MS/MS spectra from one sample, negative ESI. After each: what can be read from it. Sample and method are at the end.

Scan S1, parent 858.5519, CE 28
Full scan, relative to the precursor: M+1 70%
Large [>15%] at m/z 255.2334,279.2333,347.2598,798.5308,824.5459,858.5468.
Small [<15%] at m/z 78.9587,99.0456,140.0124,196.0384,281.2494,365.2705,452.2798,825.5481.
Likely the lipid PC 36:4;O2 (C44H80NO10P, [M+HCOO]-). A better scan would help confirm this. Eluted at 7.1 min.

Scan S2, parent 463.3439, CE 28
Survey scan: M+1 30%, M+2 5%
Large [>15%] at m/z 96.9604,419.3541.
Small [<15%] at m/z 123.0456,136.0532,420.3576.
C28H47O5-; most likely C28H48O5 as [M-H]-. No structure assigned. Eluted at 6.9 min.

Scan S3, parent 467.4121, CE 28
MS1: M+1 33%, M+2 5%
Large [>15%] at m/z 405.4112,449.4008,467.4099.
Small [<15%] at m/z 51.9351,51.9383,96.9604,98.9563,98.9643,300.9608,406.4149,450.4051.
C29H55O4-; most likely C29H56O4 as [M-H]-. No structure assigned. Likely class: Fatty Acyls. Eluted at 7.2 min.
Chance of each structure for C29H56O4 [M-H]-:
  18% nonacosanedioic acid, O=C(O)CCCCCCCCCCCCCCCCCCCCCCCCCCCC(=O)O
  6% 4-(5,9-diethyltridecan-7-yl)dodecanedioic acid, CCCCC(CC)CC(CC(CC)CCCC)C(CCCCCCCC(=O)O)CCC(=O)O
  5% 2,2-bis(8-methylnonyl)nonanedioic acid, CC(C)CCCCCCCC(CCCCCCCC(C)C)(CCCCCCC(=O)O)C(=O)O
  71% other

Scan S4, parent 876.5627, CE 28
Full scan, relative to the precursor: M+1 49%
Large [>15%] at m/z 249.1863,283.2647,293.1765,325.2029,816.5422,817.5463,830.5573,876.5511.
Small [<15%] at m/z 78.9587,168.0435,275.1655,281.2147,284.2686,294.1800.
Best ion formula, uncertain: C45H83NO13P-. Eluted at 7.2 min.

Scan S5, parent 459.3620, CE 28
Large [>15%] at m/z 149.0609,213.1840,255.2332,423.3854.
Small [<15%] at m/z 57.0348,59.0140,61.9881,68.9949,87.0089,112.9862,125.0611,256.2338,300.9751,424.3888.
C27H52ClO3-; most likely C27H52O3 as [M+Cl]-. No structure assigned. The spectrum may be mixed. Eluted at 7.0 min.
Chance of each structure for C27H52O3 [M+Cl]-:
  9% CCCCCCCCCCCCCCCCCCCCCCC1C(=O)OC(C)C1O (in silico)
  3% 6-oxoheptacosanoic acid, CCCCCCCCCCCCCCCCCCCCCC(=O)CCCCC(=O)O
  88% other

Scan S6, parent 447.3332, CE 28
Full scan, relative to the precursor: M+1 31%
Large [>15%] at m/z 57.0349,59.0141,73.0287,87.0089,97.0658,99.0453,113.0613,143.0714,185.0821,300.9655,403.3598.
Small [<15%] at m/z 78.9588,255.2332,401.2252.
Assigned ions: 99.0453 C5H7O2-, 87.0089 C3H3O3-. Best ion formula, uncertain: C24H47O7-. Eluted at 7.1 min.

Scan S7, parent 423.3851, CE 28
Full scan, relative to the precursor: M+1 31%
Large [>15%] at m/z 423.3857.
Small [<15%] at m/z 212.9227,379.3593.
The ion is C27H51O3-. A better scan would help confirm this. Eluted at 7.1 min.

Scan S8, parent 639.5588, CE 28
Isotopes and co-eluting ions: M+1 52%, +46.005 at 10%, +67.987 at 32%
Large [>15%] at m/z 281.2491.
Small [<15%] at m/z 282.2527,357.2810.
Best ion formula, uncertain: C39H75O6-. Eluted at 7.1 min.

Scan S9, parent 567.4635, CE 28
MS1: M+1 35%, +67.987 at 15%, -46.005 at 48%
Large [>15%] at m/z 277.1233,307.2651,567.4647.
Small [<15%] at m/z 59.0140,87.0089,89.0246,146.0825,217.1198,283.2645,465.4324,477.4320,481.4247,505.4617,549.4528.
Best ion formula, uncertain: C34H63O6-. A better scan would help confirm this. Eluted at 6.9 min.

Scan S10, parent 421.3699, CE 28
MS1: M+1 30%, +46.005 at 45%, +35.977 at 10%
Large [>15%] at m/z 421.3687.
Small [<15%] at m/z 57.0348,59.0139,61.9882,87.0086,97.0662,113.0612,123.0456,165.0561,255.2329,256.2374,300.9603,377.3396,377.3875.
Peaks explained: 255.2329 C16H31O2-, 57.0348 C3H5O-. Best ion formula, uncertain: C27H49O3-. Eluted at 6.9 min.

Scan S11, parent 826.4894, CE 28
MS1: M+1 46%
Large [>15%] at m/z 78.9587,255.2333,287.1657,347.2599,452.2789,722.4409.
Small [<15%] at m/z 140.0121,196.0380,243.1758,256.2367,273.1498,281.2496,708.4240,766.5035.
Tentatively the lipid PE 38:6;O4 (C43H74NO12P, [M-H]-). Eluted at 7.0 min.

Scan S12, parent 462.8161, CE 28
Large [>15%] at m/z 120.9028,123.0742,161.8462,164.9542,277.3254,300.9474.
Likely inorganic or metal-containing ion. Eluted at 7.1 min.

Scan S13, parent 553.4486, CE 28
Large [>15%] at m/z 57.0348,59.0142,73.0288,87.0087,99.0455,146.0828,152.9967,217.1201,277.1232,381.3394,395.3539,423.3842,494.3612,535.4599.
Main product ions: 99.0455 C5H7O2-, 59.0142 C2H3O2-, 57.0348 C3H5O-. Best ion formula, uncertain: C33H61O6-. The spectrum may be mixed. Eluted at 6.8 min.

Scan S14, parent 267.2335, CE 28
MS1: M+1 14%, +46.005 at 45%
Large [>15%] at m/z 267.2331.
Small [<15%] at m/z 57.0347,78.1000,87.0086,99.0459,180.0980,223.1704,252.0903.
Best ion formula, uncertain: C17H31O2-. Possibly formed in the source. Eluted at 6.8 min.

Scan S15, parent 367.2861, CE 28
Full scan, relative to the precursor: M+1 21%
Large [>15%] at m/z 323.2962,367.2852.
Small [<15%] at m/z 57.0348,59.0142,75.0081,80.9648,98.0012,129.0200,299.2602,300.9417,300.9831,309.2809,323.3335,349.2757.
Peaks explained: 323.2962 C21H39O2-, 75.0081 C2H3O3-. C22H39O4-; most likely C22H40O4 as [M-H]-. No structure assigned. Likely class: Fatty Acyls. Eluted at 7.1 min.

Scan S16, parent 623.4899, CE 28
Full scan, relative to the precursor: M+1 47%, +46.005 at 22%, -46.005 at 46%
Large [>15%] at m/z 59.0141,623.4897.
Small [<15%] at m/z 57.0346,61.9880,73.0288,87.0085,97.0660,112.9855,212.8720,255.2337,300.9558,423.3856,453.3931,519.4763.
Best ion formula, uncertain: C37H67O7-. Eluted at 6.8 min.

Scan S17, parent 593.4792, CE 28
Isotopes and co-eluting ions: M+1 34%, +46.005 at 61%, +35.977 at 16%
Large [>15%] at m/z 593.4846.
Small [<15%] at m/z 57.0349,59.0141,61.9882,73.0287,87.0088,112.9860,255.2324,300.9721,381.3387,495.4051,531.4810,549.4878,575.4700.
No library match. No confident formula. Losses from the precursor: H2O to 575.4700, CO2 to 549.4878. Low-mass fragments fit 87.0088 C3H3O3-, 59.0141 C2H3O2-, 57.0349 C3H5O-. Eluted at 6.8 min.

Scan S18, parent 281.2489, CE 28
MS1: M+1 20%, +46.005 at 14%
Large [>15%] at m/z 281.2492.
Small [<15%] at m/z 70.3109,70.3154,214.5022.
The ion is C18H33O2-. Another ion of the same compound would help confirm this. Eluted at 7.1 min.

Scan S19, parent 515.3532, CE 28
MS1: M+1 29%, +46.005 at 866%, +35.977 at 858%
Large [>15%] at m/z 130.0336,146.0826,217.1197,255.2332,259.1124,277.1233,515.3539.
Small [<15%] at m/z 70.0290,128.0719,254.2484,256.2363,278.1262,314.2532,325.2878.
Peaks explained: 255.2332 C16H31O2-, 217.1197 C9H17N2O4-, 146.0826 C6H12NO3-, 130.0336 C5H8NOS-, 128.0719 C6H10NO2-, 70.0290 C3H4NO-. C27H51N2O5S-; most likely C27H52N2O5S as [M-H]-. No structure assigned. Eluted at 6.8 min.
Chance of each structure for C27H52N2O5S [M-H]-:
  15% CCCCCCCCCCCCCCCC(=O)SCCNC(=O)CCNC(=O)C(O)C(C)(C)CO (in silico)
  6% CCCCCCCCCCCCCCCC(=O)OC(C(=O)NCCC(=O)NCCS)C(C)(C)CO (in silico)
  79% other

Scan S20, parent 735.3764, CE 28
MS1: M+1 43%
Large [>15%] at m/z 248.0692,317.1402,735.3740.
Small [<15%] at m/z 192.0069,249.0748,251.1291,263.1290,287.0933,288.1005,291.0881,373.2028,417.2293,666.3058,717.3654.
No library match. Candidate ion formulas, none certain: C34H59N2O13S- 0.15. Eluted at 7.0 min.

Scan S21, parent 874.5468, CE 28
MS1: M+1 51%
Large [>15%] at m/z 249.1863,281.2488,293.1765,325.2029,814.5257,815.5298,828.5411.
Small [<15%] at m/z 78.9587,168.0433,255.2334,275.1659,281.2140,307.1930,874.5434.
Best ion formula, uncertain: C45H81NO13P-. Eluted at 6.7 min.

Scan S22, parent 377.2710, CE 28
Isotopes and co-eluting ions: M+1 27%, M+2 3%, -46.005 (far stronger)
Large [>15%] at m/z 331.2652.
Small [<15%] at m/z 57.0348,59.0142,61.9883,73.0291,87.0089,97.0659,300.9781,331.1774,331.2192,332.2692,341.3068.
Best ion formula, uncertain: C23H37O4-. Eluted at 6.9 min.

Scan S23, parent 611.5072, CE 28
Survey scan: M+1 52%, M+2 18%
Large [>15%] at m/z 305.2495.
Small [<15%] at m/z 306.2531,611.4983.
The ion at 305.2495 would be the monomer if this is a proton-bound dimer. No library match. Candidate ion formulas, none certain: C40H67O4- 0.28. Eluted at 6.7 min.

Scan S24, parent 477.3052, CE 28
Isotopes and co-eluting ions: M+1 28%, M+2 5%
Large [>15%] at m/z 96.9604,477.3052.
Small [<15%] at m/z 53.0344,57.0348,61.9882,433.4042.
Best ion formula, uncertain: C28H45O4S-. Likely class: Steroids and steroid derivatives. Eluted at 6.8 min.
Chance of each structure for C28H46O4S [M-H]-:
  28% 24-methylene-cholesterol sulfate, C=C(CCC(C)C1CCC2C3CC=C4CC(OS(=O)(=O)O)CCC4(C)C3CCC12C)C(C)C
  6% C=CC(C)CCCC(C)C1CCC2C3CC=C4CC(OS(=O)(=O)O)CCC4(C)C3CCC12C
  66% other

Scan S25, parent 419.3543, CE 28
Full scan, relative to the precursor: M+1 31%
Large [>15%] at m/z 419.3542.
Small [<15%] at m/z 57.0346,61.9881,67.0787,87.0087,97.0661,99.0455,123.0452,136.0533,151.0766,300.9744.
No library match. No confident formula. Low-mass fragments fit 123.0452 C7H7O2-, 99.0455 C5H7O2-, 97.0661 C6H9O-, 87.0087 C3H3O3-, 57.0346 C3H5O-. Eluted at 7.0 min.

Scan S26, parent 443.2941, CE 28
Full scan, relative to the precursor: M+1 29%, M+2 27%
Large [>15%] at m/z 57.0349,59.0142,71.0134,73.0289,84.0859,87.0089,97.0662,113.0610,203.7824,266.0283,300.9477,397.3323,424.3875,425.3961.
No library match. Candidate ion formulas, none certain: C25H44ClO4- 0.15. Low-mass fragments fit 113.0610 C6H9O2-, 97.0662 C6H9O-, 87.0089 C3H3O3-, 71.0134 C3H3O2-, 59.0142 C2H3O2-, 57.0349 C3H5O-. Eluted at 7.0 min.

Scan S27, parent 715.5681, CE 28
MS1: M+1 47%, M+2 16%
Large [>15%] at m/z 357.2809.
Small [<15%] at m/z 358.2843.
Best ion formula, uncertain: C48H75O4-. Another ion of the same compound would help confirm this. Eluted at 7.0 min.

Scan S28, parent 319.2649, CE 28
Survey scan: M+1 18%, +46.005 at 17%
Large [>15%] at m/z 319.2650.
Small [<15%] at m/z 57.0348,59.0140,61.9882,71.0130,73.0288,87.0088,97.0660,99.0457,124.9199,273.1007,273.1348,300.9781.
Best ion formula, uncertain: C21H35O2-. Eluted at 7.1 min.

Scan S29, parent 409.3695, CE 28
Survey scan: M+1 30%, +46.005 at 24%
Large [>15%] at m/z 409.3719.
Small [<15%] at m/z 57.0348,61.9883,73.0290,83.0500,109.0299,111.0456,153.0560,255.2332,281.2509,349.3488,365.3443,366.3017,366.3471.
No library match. No confident formula. Low-mass fragments fit 153.0560 C8H9O3-, 111.0456 C6H7O2-, 109.0299 C6H5O2-, 83.0500 C5H7O-, 73.0290 C3H5O2-, 57.0348 C3H5O-. Eluted at 6.7 min.

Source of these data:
Sample origin: Mus musculus
Mass spectrometer: Thermo Q Exactive HF hybrid Orbitrap
Sample: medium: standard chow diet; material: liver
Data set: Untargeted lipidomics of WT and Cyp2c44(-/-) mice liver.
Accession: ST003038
